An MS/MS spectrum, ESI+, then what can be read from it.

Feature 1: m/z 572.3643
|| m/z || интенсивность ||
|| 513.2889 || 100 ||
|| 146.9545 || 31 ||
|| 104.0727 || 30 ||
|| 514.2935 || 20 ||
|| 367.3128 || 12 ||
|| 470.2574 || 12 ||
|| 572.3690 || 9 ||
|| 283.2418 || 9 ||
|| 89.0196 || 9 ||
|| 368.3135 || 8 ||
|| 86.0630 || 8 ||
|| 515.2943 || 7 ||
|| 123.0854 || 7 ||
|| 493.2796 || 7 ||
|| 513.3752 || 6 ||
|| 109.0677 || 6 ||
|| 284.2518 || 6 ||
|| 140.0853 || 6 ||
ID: Precursor loses C3H9N to 513.2889. It comes off at 362 s.

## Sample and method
Organism: Homo sapiens
Instrument: maXis
This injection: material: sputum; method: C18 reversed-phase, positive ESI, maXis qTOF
Dataset: Cross Sectional CF Sputum Samples
Repository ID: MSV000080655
